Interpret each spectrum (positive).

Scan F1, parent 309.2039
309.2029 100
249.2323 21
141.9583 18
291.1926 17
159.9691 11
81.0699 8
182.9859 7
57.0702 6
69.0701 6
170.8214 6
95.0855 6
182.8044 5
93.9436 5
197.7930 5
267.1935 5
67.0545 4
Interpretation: Tentative composition C16H30NaO4+. The call may need more than this one scan. RT 325 s.

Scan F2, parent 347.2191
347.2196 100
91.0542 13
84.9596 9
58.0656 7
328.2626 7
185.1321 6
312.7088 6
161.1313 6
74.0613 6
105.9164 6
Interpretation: The ion is C19H32NaO4+. Another ion of the same compound would help confirm this. RT 326 s.

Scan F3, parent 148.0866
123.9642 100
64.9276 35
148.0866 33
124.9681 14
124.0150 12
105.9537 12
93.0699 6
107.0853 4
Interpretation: Tentative composition C8H10N3+. The call may need more than this one scan. Much of the strong signal is not assigned to this ion. RT 326 s.

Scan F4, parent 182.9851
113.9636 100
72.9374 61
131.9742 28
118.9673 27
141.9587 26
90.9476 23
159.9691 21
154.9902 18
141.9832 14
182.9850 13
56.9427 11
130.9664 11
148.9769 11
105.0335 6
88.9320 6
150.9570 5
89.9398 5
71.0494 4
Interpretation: Likely inorganic or metal-containing ion. Confidence 0.80. RT 331 s.

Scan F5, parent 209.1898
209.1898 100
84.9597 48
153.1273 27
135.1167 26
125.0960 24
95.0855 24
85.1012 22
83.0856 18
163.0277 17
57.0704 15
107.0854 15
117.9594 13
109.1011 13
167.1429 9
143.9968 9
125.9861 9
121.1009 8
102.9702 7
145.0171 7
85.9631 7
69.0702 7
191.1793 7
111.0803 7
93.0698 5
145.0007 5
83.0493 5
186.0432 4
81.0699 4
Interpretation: The ion is C14H25O+. Confidence 0.97. RT 322 s.
Peak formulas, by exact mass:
57.0704 = C4H9+
69.0702 = C5H9+
81.0699 = C6H9+
83.0493 = C5H7O+
83.0856 = C6H11+
85.1012 = C6H13+
93.0698 = C7H9+
95.0855 = C7H11+
107.0854 = C8H11+
109.1011 = C8H13+
111.0803 = C7H11O+
121.1009 = C9H13+
125.0960 = C8H13O+
135.1167 = C10H15+
153.1273 = C10H17O+
167.1429 = C11H19O+
191.1793 = C14H23+
209.1898 = precursor
Chance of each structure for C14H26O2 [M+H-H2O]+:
2,4,7,9-Tetramethyl-5-decyne-4,7-diol, CC(C)CC(C)(O)C#CC(C)(O)CC(C)C (30%)
something else (70%)

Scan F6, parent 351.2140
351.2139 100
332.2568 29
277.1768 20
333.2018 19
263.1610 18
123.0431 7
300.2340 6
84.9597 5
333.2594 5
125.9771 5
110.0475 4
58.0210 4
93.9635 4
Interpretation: Tentative composition C18H32NaO5+. A better scan would help confirm this. RT 323 s.

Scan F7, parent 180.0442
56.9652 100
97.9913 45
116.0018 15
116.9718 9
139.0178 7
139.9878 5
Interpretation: Probably not a sample metabolite as such: calcium adduct ion, CaC6H10N3O+. Confidence 0.94. RT 329 s.

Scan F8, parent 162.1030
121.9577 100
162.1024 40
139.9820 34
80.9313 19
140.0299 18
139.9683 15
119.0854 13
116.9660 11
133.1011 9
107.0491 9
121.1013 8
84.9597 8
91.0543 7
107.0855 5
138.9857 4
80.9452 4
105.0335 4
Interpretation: Low-mass fragments fit 133.1011 C10H13+, 121.1013 C9H13+, 119.0854 C9H11+, 107.0491 C7H7O+, 91.0543 C7H7+. RT 328 s.

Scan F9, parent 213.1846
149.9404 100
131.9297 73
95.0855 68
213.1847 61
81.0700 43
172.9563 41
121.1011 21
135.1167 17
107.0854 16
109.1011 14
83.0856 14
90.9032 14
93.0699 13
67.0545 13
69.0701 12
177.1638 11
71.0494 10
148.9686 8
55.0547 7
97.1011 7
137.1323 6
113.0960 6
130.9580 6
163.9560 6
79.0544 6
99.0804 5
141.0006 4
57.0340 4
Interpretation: C13H25O2+; most likely C13H24O2 as [M+H]+. No structure assigned. RT 323 s.

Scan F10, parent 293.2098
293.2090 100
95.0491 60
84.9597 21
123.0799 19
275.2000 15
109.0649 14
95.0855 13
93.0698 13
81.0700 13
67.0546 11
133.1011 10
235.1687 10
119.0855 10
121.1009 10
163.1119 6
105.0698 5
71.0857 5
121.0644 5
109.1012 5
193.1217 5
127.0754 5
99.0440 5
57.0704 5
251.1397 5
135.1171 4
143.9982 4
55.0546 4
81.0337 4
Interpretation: Mass differences fit H2O to 275.2000. Low-mass fragments fit 163.1119 C11H15O+, 135.1171 C10H15+, 133.1011 C10H13+, 127.0754 C7H11O2+, 121.1009 C9H13+, 119.0855 C9H11+, 109.1012 C8H13+, 109.0649 C7H9O+, 105.0698 C8H9+, 99.0440 C5H7O2+, 95.0855 C7H11+, 95.0491 C6H7O+, 93.0698 C7H9+, 81.0700 C6H9+, 81.0337 C5H5O+, 71.0857 C5H11+, 67.0546 C5H7+, 57.0704 C4H9+, 55.0546 C4H7+. RT 323 s.

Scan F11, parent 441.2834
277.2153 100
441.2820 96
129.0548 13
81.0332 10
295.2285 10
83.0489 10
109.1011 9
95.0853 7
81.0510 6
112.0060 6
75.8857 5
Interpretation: Low-mass fragments fit 129.0548 C6H9O3+, 109.1011 C8H13+, 95.0853 C7H11+, 83.0489 C5H7O+, 81.0332 C5H5O+. Tentative formulas, best first: C24H41O7+ (71% of fragment height). RT 323 s.

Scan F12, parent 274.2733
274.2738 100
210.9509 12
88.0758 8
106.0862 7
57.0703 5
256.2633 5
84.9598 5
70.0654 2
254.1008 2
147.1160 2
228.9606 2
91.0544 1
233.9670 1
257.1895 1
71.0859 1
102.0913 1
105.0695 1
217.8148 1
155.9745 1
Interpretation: The ion is C16H36NO2+. Confidence 1.00. RT 330 s.
Peak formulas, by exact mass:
57.0703 = C4H9+
71.0859 = C5H11+
256.2633 = C16H34NO+
274.2738 = precursor

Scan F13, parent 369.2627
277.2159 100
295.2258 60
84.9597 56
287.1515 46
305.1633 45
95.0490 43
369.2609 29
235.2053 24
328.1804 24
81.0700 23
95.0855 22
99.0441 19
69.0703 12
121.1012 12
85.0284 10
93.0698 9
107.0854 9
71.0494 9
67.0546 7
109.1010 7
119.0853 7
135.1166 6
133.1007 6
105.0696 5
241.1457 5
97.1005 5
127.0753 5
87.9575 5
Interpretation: Low-mass fragments fit 135.1166 C10H15+, 133.1007 C10H13+, 121.1012 C9H13+, 119.0853 C9H11+, 109.1010 C8H13+, 107.0854 C8H11+, 105.0696 C8H9+, 99.0441 C5H7O2+, 95.0855 C7H11+, 95.0490 C6H7O+, 93.0698 C7H9+, 85.0284 C4H5O2+, 81.0700 C6H9+, 71.0494 C4H7O+, 69.0703 C5H9+, 67.0546 C5H7+. RT 326 s.

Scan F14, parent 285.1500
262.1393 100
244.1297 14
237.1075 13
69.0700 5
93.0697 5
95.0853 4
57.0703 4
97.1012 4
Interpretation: Low-mass fragments fit 93.0697 C7H9+, 69.0700 C5H9+. RT 328 s.

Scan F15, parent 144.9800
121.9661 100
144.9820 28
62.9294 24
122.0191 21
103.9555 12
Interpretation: Likely inorganic or metal-containing ion. Confidence 0.80. RT 332 s.

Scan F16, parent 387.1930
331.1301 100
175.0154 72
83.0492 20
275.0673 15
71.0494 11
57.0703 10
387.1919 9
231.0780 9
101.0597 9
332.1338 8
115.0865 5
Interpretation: Tentative composition C21H27N2O5+. Confidence 0.75. RT 329 s.
Peak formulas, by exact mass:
57.0703 = C4H9+
71.0494 = C4H7O+
83.0492 = C5H7O+
101.0597 = C5H9O2+
115.0865 = C5H11N2O+
275.0673 = C13H11N2O5+
331.1301 = C17H19N2O5+
387.1919 = precursor

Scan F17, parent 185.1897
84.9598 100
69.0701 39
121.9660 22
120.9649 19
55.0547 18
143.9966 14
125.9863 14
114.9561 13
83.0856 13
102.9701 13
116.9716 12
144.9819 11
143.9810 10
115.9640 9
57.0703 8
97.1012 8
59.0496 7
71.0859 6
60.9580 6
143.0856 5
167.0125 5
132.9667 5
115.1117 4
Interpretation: Tentative composition C12H25O+. Much of the strong signal is not assigned to this ion. RT 327 s.

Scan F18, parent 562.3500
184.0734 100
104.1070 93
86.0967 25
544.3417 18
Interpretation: Probably PC 20:2, C28H52NO8P, as [M+H]+. Confidence 0.83. RT 321 s.
Peak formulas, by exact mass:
86.0967 = C5H12N+
104.1070 = C5H14NO+
184.0734 = C5H15NO4P+
544.3417 = C28H51NO7P+

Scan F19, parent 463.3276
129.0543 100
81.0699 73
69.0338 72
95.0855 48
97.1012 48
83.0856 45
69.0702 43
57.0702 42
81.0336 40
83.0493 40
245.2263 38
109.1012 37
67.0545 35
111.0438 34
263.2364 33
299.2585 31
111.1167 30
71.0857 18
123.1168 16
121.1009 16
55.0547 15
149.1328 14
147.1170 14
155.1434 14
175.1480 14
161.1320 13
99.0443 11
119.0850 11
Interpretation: C24H47O8+; most likely C24H46O8 as [M+H]+. No structure assigned. Class: Fatty Acyls. Confidence 0.78. RT 324 s.
Peak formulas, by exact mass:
55.0547 = C4H7+
57.0702 = C4H9+
67.0545 = C5H7+
69.0338 = C4H5O+
69.0702 = C5H9+
71.0857 = C5H11+
81.0336 = C5H5O+
81.0699 = C6H9+
83.0493 = C5H7O+
83.0856 = C6H11+
95.0855 = C7H11+
97.1012 = C7H13+
99.0443 = C5H7O2+
109.1012 = C8H13+
111.0438 = C6H7O2+
111.1167 = C8H15+
119.0850 = C9H11+
121.1009 = C9H13+
123.1168 = C9H15+
129.0543 = C6H9O3+
147.1170 = C11H15+
149.1328 = C11H17+
155.1434 = C10H19O+
161.1320 = C12H17+
175.1480 = C13H19+
245.2263 = C18H29+
299.2585 = C18H35O3+
Chance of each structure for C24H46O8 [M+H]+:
CCCCCCCCC1OC1CCCCCCCC(=O)OCC(O)C(O)C(O)C(O)CO (9%)
CCCCCCCCC(O)C(O)CCCCCCCC(=O)OCC(O)C1OCC(O)C1O (in silico) (7%)
something else (84%)

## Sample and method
Species: Mus musculus
MS platform: Q Exactive
Study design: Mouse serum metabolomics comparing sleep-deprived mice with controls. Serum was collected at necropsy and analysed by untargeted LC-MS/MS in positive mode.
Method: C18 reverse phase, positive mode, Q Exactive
Material: serum
Strain: C57BL/6N
Treatment: sleep deprivation
Extract: methanol-water (4:1)
Data set: ONR Primary - plasma
